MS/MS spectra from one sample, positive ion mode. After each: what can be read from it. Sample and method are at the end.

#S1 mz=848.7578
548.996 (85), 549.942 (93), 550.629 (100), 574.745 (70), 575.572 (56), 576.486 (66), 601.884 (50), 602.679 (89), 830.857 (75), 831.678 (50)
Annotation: Best ion formula, uncertain: C53H100NO6+. The selected precursor is its M+2 isotope peak. RT 27.0 min.

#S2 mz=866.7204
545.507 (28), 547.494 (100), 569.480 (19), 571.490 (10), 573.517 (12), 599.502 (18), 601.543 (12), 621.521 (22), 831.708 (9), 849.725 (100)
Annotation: Best ion formula, uncertain: C55H96NO6+. RT 26.0 min.
Peak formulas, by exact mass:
- 545.507 C40H65+
- 547.494 C32H67O6+
- 569.480 C37H63NO3+•
- 599.502 C39H67O4+
- 601.543 C39H71NO3+•
- 621.521 C42H69O3+

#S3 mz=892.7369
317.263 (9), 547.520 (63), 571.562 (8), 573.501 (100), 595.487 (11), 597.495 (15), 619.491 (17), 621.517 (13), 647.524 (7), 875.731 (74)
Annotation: Ion C57H98NO6+, likely [M+NH4]+ of C57H94O6; structure open. RT 26.2 min.

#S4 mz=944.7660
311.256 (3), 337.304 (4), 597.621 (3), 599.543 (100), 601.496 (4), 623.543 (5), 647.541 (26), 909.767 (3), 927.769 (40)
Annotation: Ion formula C61H102NO6+; adduct and structure open. Likely class: Glycerolipids. A better scan would help confirm this. RT 26.3 min.
Peak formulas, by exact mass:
- 599.543 C43H69N+•
- 601.496 C42H65O2+
- 647.541 C44H71O3+
- 927.769 C61H101NO5+•

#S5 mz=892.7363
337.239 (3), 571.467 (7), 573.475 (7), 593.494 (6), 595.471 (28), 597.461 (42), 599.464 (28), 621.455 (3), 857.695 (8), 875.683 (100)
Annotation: Best ion formula, uncertain: C57H98NO6+. Much of the strong signal is not assigned to this ion. RT 26.0 min.

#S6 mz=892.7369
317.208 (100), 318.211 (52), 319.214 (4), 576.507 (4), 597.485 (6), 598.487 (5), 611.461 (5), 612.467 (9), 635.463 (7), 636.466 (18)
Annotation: Ion formula C57H98NO6+; adduct and structure open. A better scan would help confirm this. RT 26.2 min.

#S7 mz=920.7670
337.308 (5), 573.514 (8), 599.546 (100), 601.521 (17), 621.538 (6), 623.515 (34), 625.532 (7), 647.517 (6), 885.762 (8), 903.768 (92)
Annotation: Best ion formula, uncertain: C59H102NO6+. A better scan would help confirm this. RT 26.5 min.
Peak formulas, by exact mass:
- 903.768 C59H101NO5+•

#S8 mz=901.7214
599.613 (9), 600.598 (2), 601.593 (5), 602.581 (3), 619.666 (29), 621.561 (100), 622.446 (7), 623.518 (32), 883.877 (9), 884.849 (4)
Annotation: Best ion formula, uncertain: C57H98NaO6+. RT 26.7 min.
Peak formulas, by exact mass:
- 599.613 C42H79O+
- 601.593 C41H77O2+
- 621.561 C43H73O2+

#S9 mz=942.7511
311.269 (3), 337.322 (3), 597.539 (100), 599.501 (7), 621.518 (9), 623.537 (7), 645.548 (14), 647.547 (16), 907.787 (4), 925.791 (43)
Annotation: Best ion formula, uncertain: C61H100NO6+. RT 25.9 min.
Peak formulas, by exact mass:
- 597.539 C44H69+
- 599.501 C39H67O4+
- 623.537 C42H71O3+
- 645.548 C44H71NO2+•
- 647.547 C40H73NO5+•

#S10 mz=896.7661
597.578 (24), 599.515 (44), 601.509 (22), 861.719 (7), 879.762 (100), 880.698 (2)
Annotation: Best ion formula, uncertain: C57H102NO6+. RT 26.7 min.

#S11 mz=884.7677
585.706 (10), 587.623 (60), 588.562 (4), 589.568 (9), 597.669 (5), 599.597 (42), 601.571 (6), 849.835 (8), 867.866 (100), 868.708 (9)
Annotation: Best ion formula, uncertain: C56H102NO6+. A better scan would help confirm this. RT 26.9 min.

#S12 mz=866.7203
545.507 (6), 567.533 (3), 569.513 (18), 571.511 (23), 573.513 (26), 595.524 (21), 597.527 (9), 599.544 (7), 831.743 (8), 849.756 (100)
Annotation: Best ion formula, uncertain: C55H96NO6+. Much of the strong signal is not assigned to this ion. RT 25.9 min.

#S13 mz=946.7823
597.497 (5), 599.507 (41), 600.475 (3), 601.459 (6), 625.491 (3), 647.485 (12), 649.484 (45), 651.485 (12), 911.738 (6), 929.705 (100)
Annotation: Best ion formula, uncertain: C61H104NO6+. RT 26.6 min.

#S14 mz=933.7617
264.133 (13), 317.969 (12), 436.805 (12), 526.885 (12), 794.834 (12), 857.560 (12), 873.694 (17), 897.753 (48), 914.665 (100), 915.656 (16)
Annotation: Best ion formula, uncertain: C59H101N2O6+. This ion alone may not settle the call. RT 25.8 min.

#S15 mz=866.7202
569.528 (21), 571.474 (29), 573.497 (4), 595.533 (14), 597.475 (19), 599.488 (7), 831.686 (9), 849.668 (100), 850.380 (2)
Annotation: Ion formula C55H96NO6+; adduct and structure open. Much of the strong signal is not assigned to this ion. RT 25.7 min.

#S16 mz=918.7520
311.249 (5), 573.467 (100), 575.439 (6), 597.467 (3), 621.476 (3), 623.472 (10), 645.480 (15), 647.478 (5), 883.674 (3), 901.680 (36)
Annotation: Ion C59H100NO6+, likely [M+NH4]+ of C59H96O6; structure open. Likely class: Glycerolipids. A better scan would help confirm this. RT 26.4 min.
Peak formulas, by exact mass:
- 573.467 C40H61O2+

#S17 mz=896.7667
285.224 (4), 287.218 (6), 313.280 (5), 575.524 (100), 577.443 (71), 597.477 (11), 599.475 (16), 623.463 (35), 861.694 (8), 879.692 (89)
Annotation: Ion C57H102NO6+, likely [M+NH4]+ of C57H98O6; structure open. RT 27.1 min.

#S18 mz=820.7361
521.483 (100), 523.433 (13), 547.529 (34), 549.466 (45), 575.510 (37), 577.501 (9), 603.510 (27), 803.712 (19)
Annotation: Best ion formula, uncertain: C51H98NO6+. RT 27.0 min.

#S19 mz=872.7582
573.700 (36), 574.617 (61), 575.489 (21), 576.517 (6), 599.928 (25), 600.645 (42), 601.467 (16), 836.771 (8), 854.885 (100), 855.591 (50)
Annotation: Best ion formula, uncertain: C55H100NO6+. The selected precursor is its M+2 isotope peak. RT 26.6 min.

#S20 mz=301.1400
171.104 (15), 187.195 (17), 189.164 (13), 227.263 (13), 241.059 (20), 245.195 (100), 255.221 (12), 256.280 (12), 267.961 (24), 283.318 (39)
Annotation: Best ion formula, uncertain: C16H22NaO4+. A better scan would help confirm this. RT 25.9 min.

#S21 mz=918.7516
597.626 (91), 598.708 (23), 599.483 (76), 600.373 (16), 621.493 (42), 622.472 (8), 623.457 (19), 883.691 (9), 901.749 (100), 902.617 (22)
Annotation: Ion formula C59H100NO6+; adduct and structure open. RT 26.1 min.

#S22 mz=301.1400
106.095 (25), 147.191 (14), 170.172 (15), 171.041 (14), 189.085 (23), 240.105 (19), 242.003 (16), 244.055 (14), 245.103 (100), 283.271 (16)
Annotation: Best ion formula, uncertain: C16H22NaO4+. A better scan would help confirm this. RT 26.0 min.

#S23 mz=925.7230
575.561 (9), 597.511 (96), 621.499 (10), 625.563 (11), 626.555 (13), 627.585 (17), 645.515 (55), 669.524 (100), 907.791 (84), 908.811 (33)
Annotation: Ion formula C59H98NaO6+; adduct and structure open. A better scan would help confirm this. RT 26.8 min.

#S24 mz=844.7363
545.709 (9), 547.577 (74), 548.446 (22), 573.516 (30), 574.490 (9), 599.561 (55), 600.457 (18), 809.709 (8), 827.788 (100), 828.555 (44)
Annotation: Best ion formula, uncertain: C53H98NO6+. RT 26.5 min.

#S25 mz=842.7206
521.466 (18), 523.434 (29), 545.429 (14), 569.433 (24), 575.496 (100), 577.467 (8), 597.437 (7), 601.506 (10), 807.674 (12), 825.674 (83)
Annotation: Best ion formula, uncertain: C53H96NO6+. RT 26.5 min.

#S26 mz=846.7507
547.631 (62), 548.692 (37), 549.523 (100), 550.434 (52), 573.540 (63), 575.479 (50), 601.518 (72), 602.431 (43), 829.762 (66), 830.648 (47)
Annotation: Ion C53H100NO6+, likely [M+NH4]+ of C53H96O6; structure open. RT 27.0 min.

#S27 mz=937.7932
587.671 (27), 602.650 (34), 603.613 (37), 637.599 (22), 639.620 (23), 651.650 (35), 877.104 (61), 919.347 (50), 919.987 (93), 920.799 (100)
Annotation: Best ion formula, uncertain: C59H105N2O6+. This ion alone may not settle the call. RT 26.7 min.

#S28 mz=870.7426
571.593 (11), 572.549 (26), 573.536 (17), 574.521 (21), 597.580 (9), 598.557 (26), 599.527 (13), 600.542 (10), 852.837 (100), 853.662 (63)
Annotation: Best ion formula, uncertain: C55H98NO6+. The selected precursor is its M+2 isotope peak. RT 26.2 min.

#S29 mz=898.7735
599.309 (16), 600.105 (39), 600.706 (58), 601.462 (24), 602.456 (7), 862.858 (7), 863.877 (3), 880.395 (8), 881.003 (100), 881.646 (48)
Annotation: Best ion formula, uncertain: C57H102NO6+. The selected precursor is its M+2 isotope peak. RT 26.7 min.

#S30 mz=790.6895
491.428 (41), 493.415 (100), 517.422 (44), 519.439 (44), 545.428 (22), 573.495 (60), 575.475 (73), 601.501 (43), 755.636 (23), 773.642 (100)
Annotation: Ion formula C49H92NO6+; adduct and structure open. RT 26.0 min.

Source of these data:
Sample origin: Homo sapiens
Material: plasma
Extract: modified Folch chloroform/methanol
Method: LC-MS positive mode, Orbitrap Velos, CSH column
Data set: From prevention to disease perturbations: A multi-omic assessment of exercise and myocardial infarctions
